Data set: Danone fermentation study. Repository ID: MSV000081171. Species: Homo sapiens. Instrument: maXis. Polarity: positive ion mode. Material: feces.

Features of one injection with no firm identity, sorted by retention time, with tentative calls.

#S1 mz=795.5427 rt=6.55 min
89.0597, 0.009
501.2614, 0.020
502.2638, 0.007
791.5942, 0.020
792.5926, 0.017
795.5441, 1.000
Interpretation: Tentative composition C39H80NaO14+. Another ion of the same compound would help confirm this.

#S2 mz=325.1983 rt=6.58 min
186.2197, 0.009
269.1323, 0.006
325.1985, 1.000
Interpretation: Ion formula C16H30NaO5+; adduct and structure open. Another ion of the same compound would help confirm this.

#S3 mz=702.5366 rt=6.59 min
89.0598, 0.134 C4H9O2+
113.1341, 0.018
133.0855, 0.164 C6H13O3+
134.0897, 0.018
141.1626, 0.019
177.1129, 0.091 C8H17O4+
183.2095, 0.033
685.5091, 0.103 C35H73O12+ (NH3 lost)
686.5098, 0.054
702.5367, 1.000 precursor
Interpretation: Tentative composition C35H76NO12+. A better scan would help confirm this.
Candidates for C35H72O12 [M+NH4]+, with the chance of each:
  CCCCCCCCCCCCCOCCOCCOCCOCCOCCOCCOCCOCCOCCOCCOCCO, p=12%
  not listed, p=88%

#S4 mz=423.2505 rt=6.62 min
134.9836, 0.168 C3H4O4P+
152.9945, 0.372 C3H6O5P+
162.9787, 0.227 C4H4O5P+
180.9894, 1.000 C4H6O6P+
199.0000, 0.210 C4H8O7P+
237.0520, 0.255 C8H14O6P+ (C12H26O lost)
293.1149, 0.181 C12H22O6P+ (C8H18O lost)
311.1252, 0.129 C12H24O7P+ (C8H16 lost)
367.1880, 0.178 C16H32O7P+ (C4H8 lost)
423.2513, 0.224 precursor
Interpretation: Likely dibutyl 2-dibutoxyphosphorylbutanedioate, CCCCOC(=O)CC(C(=O)OCCCC)P(=O)(OCCCC)OCCCC (C20H39O7P, [M+H]+).
Candidates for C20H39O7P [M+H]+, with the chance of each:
  dibutyl 2-dibutoxyphosphorylbutanedioate, CCCCOC(=O)CC(C(=O)OCCCC)P(=O)(OCCCC)OCCCC, p=76%
  not listed, p=24%

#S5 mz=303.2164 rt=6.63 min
89.0231, 0.925 C3H5O3+
90.0257, 0.031
145.0855, 1.000 C7H13O3+ (C9H18O2 lost)
146.0895, 0.131
173.0809, 0.052 C8H13O4+ (C8H18O lost)
191.0926, 0.031
201.1481, 0.159 C11H21O3+ (C5H10O2 lost)
202.1540, 0.034
Interpretation: Likely dibutyl 2-butoxybutanedioate, CCCCOC(=O)CC(OCCCC)C(=O)OCCCC (C16H30O5, [M+H]+).
Candidates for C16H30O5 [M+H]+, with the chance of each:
  dibutyl 2-butoxybutanedioate, CCCCOC(=O)CC(OCCCC)C(=O)OCCCC, p=72%
  bis(2-methylpropyl) 2-(2-methylpropoxy)butanedioate, CC(C)COC(=O)CC(OCC(C)C)C(=O)OCC(C)C, p=3%
  not listed, p=25%

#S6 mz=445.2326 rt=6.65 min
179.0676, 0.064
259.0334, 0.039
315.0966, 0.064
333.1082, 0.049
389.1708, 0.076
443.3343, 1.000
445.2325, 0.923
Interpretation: Tentative composition C20H39NaO7P+.

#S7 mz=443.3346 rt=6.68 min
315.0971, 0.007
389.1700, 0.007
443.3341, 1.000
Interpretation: Ion formula C23H48NaO6+; adduct and structure open. Another ion of the same compound would help confirm this.

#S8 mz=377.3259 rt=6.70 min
85.0999, 0.115
89.0598, 0.505
107.0709, 0.078 C4H11O3+
133.0858, 0.354
151.0977, 0.077
177.1144, 0.101
183.2151, 0.077
195.1219, 1.000 C8H19O5+ (C13H26 lost)
196.1276, 0.120
377.3265, 0.729 precursor
Interpretation: Tentative composition C21H45O5+. Another ion of the same compound would help confirm this.

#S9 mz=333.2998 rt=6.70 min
85.1009, 0.133 C6H13+
89.0599, 0.618
99.1161, 0.078 C7H15+
113.1325, 0.109 C8H17+
133.0847, 0.206
134.0888, 0.099
149.0609, 0.236
151.0958, 1.000 C6H15O4+ (C13H26 lost)
152.0995, 0.086
333.3005, 0.153 precursor
Interpretation: [M+H]+ of C19H40O4; a weak lead is 2-[2-(2-tridecoxyethoxy)ethoxy]ethanol, CCCCCCCCCCCCCOCCOCCOCCO or something close to it.
Candidates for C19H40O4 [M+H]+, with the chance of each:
  2-[2-(2-tridecoxyethoxy)ethoxy]ethanol, CCCCCCCCCCCCCOCCOCCOCCO, p=41%
  not listed, p=59%

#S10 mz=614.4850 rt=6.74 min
85.1008, 0.018 C6H13+
89.0598, 0.100 C4H9O2+
133.0867, 0.137 C6H13O3+
177.1120, 0.047 C8H17O4+
325.1965, 0.019
415.2540, 0.031 C18H39O10+ (C13H29N lost)
597.4596, 0.268 C31H65O10+ (NH3 lost)
598.4615, 0.085
599.4651, 0.027
614.4848, 1.000 precursor
Interpretation: [M+NH4]+ of C31H64O10; a weak lead is CCCCCCCCCCCCCOCCOCCOCCOCCOCCOCCOCCOCCOCCO or something close to it. Class: Organooxygen compounds.
Candidates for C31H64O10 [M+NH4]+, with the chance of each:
  CCCCCCCCCCCCCOCCOCCOCCOCCOCCOCCOCCOCCOCCO, p=37%
  CC(C)CCCCCCCCCCOCCOCCOCCOCCOCCOCCOCCOCCOCCO, p=6%
  CCCCCCCCCCC(C)COCCOCCOCCOCCOCCOCCOCCOCCOCCO, p=4%
  not listed, p=53%

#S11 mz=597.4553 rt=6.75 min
89.0600, 1.000 C4H9O2+
133.0854, 0.804 C6H13O3+
177.1133, 0.463
183.2119, 0.218
221.1374, 0.206 C10H21O5+
271.2652, 0.204
315.2873, 0.278
415.2550, 0.493 C18H39O10+ (C13H26 lost)
595.2560, 0.538
597.4564, 0.971 precursor
Interpretation: Ion C31H65O10+, likely [M+H]+ of C31H64O10; structure open. Class: Organooxygen compounds.
Candidates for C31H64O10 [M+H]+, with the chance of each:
  CCCCCCCCCCCCCOCCOCCOCCOCCOCCOCCOCCOCCOCCO, p=35%
  CCCCCCCCCCC(C)COCCOCCOCCOCCOCCOCCOCCOCCOCCO, p=4%
  CC(C)CCCCCCCCCCOCCOCCOCCOCCOCCOCCOCCOCCOCCO, p=4%
  CCCCCCCC(CCCCC)OCCOCCOCCOCCOCCOCCOCCOCCOCCO, p=3%
  not listed, p=54%

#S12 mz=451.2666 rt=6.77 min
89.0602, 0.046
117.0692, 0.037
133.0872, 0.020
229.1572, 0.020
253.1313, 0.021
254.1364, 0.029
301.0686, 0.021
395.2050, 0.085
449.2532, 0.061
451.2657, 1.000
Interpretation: Losses from the precursor: C4H8 to 395.2050. By mass alone: 117.0692 C9H9+, 89.0602 C4H9O2+. Possible markers: 89.0602 (polyethylene glycol unit).

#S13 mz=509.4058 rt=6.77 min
89.0595, 0.711
113.1326, 0.100 C8H17+
133.0864, 1.000
177.1116, 0.548
183.2109, 0.245 C13H27+
221.1362, 0.169
271.2647, 0.164 C17H35O2+
283.1720, 0.108
327.1990, 0.657
509.4045, 0.772 precursor
Interpretation: Ion C27H57O8+, likely [M+H]+ of C27H56O8; structure open.
Candidates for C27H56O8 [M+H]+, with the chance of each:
  CCCCCCCCCCCCCOCCOCCOCCOCCOCCOCCOCCO, p=27%
  CC(C)CCCCCCCCCCOCCOCCOCCOCCOCCOCCOCCO, p=11%
  not listed, p=62%

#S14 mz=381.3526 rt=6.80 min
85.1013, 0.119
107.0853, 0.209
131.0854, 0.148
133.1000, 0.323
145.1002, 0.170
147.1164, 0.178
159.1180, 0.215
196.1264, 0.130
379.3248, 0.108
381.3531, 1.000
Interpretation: Tentative composition C28H45+.

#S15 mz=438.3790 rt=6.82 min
89.0595, 0.286
133.0876, 0.339
177.1152, 0.069
183.2080, 0.056
195.1283, 0.043
239.1479, 0.355 C10H23O6+ (C13H29N lost)
240.1545, 0.076
421.3536, 1.000 C23H49O6+ (NH3 lost)
422.3579, 0.232
438.3767, 0.109 precursor
Interpretation: Ion formula C23H52NO6+; adduct and structure open. Class: Organooxygen compounds. A better scan would help confirm this.

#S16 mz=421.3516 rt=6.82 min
89.0592, 0.660
133.0857, 0.814
177.1092, 0.210
180.9894, 0.158
183.2103, 0.180 C13H27+
195.1192, 0.118
198.9960, 0.096
239.1485, 1.000 C10H23O6+ (C13H26 lost)
293.1140, 0.089
421.3526, 0.739 precursor
Interpretation: Tentative composition C23H49O6+. The call may need more than this one scan.
Candidates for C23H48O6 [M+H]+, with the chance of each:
  2-[2-[2-[2-(2-tridecoxyethoxy)ethoxy]ethoxy]ethoxy]ethanol, CCCCCCCCCCCCCOCCOCCOCCOCCOCCO, p=26%
  not listed, p=74%

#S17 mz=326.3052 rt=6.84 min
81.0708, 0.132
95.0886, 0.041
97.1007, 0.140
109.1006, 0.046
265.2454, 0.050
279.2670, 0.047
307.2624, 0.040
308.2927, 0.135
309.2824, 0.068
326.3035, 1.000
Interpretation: Ion formula C20H40NO2+; adduct and structure open.

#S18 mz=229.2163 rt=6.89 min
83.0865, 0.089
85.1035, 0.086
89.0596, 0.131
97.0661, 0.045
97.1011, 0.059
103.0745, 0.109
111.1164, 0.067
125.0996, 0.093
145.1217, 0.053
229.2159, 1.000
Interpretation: Ion formula C14H29O2+; adduct and structure open.

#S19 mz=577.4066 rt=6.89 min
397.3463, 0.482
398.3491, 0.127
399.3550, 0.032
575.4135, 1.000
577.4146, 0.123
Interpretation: Tentative composition C34H57O7+. A better scan would help confirm this. Some main peaks are unassigned, so the spectrum may be mixed.

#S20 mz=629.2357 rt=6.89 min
177.1067, 0.052
261.1116, 0.211 C15H17O4+
262.1107, 0.050
325.2000, 0.099
337.0992, 0.053
409.1239, 0.209 C21H22NaO7+
410.1280, 0.060
507.2028, 0.092 C29H31O8+ (C5H7NaO2 lost)
611.4740, 0.085
629.2374, 1.000 precursor
Interpretation: Tentative composition C34H38NaO10+.

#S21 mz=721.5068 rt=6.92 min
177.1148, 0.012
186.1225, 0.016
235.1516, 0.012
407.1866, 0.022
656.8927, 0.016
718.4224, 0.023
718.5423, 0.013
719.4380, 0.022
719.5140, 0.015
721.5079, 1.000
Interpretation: Tentative composition C36H74NaO12+. Another ion of the same compound would help confirm this.

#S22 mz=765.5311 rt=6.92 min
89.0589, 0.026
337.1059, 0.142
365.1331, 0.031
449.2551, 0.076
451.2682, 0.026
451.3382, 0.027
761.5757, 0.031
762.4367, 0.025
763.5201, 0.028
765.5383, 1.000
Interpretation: Tentative composition C38H78NaO13+. Another ion of the same compound would help confirm this.

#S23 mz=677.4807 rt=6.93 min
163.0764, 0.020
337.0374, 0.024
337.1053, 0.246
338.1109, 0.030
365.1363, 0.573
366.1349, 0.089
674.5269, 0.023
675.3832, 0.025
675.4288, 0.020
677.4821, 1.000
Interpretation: Tentative composition C34H70NaO11+. Another ion of the same compound would help confirm this.

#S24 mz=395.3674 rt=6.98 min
81.0706, 0.071 C6H9+
95.0884, 0.064
107.0830, 0.095
119.0854, 0.064 C9H11+
133.1023, 0.086
145.1013, 0.325 C11H13+
147.1166, 0.145 C11H15+
159.1187, 0.135
255.2101, 0.063 C19H27+ (C10H20 lost)
395.3672, 1.000 precursor
Interpretation: Tentative composition C29H47+. A better scan would help confirm this.

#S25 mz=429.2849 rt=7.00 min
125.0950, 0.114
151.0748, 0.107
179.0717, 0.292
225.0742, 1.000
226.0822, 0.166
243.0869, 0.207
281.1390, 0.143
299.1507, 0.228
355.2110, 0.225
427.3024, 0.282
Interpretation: Ion formula C23H41O7+; adduct and structure open. A better scan would help confirm this.

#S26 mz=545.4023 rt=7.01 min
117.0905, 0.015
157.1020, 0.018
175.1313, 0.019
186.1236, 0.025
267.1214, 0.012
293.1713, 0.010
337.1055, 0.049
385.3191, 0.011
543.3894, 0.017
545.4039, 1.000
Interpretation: Tentative composition C28H58NaO8+. Another ion of the same compound would help confirm this.

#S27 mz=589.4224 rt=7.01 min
246.1184, 0.014
387.3242, 0.015 C26H43O2+
409.3477, 0.161 C29H45O+ (C10H12O3 lost)
410.3546, 0.054 C29H46O+•
411.3565, 0.023
586.4313, 0.015
586.4787, 0.013
587.3392, 0.022
587.4031, 0.015
589.4282, 1.000 precursor
Interpretation: Tentative composition C39H57O4+. A better scan would help confirm this.

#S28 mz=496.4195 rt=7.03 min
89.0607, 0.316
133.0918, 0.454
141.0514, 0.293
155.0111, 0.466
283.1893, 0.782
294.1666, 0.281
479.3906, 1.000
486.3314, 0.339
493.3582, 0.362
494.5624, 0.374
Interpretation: Tentative composition C26H58NO7+. A better scan would help confirm this. Some main peaks are unassigned, so the spectrum may be mixed.

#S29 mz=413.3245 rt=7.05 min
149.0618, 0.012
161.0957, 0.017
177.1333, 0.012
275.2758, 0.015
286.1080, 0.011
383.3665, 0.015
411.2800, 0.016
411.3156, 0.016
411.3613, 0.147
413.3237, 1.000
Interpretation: Tentative composition C22H46NaO5+. Another ion of the same compound would help confirm this.

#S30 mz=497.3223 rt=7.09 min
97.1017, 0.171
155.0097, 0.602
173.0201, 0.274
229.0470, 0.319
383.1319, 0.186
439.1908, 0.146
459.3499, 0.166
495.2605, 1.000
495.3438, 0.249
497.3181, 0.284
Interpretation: Tentative composition C24H50O8P+.
